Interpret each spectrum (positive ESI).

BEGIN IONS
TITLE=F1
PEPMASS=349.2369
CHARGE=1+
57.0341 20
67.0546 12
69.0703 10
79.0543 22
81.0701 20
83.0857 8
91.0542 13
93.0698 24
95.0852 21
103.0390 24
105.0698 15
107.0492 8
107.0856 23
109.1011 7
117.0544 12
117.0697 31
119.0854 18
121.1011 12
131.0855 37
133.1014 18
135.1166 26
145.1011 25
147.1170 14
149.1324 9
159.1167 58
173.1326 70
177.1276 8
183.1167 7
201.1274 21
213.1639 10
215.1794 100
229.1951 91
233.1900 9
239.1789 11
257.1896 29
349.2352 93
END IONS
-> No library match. Formula candidates: C21H33O4+ 0.84. Top candidate: [M+H]+ of C21H32O4. Assuming C21H33O4+: fragment formulas: 257.1896 C18H25O+, 239.1789 C18H23+, 233.1900 C16H25O+, 229.1951 C17H25+, 215.1794 C16H23+, 213.1639 C16H21+, 201.1274 C14H17O+, 183.1167 C14H15+, 177.1276 C12H17O+, 173.1326 C13H17+, 159.1167 C12H15+, 149.1324 C11H17+, 147.1170 C11H15+, 145.1011 C11H13+, 135.1166 C10H15+, 133.1014 C10H13+, 131.0855 C10H11+, 119.0854 C9H11+, 117.0697 C9H9+, 117.0544 C5H9O3+, 109.1011 C8H13+, 107.0856 C8H11+, 107.0492 C7H7O+, 105.0698 C8H9+, 103.0390 C4H7O3+, 95.0852 C7H11+, 93.0698 C7H9+, 91.0542 C7H7+, 83.0857 C6H11+, 81.0701 C6H9+, 79.0543 C6H7+, 69.0703 C5H9+, 67.0546 C5H7+, 57.0341 C3H5O+. It comes off at 6.2 min.

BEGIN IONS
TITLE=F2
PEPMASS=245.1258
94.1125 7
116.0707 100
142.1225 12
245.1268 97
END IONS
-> Tentative composition C12H18N2NaO2+. This ion alone may not settle the call. It comes off at 0.5 min.
Fragment ions: 116.0707 C5H10NO2+ | 142.1225 C8H16NO+ | 245.1268 C12H18N2NaO2+ (precursor)

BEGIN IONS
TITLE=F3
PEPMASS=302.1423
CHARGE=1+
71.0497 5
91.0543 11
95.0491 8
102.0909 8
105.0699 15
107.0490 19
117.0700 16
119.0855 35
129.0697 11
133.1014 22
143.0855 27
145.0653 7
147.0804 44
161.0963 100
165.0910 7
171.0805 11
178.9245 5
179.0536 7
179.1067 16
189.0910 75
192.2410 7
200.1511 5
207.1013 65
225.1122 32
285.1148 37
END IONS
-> Likely formula C14H20O4S ([M+NH4]+, ion C14H24NO4S+). It comes off at 3.1 min.
Fragment ions: 71.0497 C4H7O+ | 91.0543 C7H7+ | 95.0491 C6H7O+ | 105.0699 C8H9+ | 107.0490 C7H7O+ | 117.0700 C9H9+ | 119.0855 C9H11+ | 129.0697 C10H9+ | 133.1014 C10H13+ | 143.0855 C11H11+ | 145.0653 C10H9O+ | 147.0804 C10H11O+ | 161.0963 C11H13O+ | 165.0910 C10H13O2+ | 171.0805 C12H11O+ | 179.1067 C11H15O2+ | 189.0910 C12H13O2+ | 207.1013 C12H15O3+ (C2H9NOS lost) | 225.1122 C12H17O4+ (C2H7NS lost) | 285.1148 C14H21O4S+ (NH3 lost)

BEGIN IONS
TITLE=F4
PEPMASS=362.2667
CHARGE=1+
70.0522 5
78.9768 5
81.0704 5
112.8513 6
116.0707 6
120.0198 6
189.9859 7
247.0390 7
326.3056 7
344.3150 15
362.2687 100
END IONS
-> Tentative composition C20H37NNaO3+. This ion alone may not settle the call. It comes off at 5.3 min.

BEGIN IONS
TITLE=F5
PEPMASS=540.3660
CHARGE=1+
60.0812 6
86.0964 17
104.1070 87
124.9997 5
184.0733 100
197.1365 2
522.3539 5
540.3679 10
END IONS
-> Likely formula C26H54NO8P ([M+H]+, ion C26H55NO8P+). Class: Glycerophospholipids. It comes off at 5.5 min.
Fragment ions: 60.0812 C3H10N+ | 86.0964 C5H12N+ | 104.1070 C5H14NO+ | 124.9997 C2H6O4P+ | 184.0733 C5H15NO4P+ | 522.3539 C26H53NO7P+ (H2O lost) | 540.3679 C26H55NO8P+ (precursor)

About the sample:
Source given for the study: environmental samples
Acquired on: Q Exactive
Preparation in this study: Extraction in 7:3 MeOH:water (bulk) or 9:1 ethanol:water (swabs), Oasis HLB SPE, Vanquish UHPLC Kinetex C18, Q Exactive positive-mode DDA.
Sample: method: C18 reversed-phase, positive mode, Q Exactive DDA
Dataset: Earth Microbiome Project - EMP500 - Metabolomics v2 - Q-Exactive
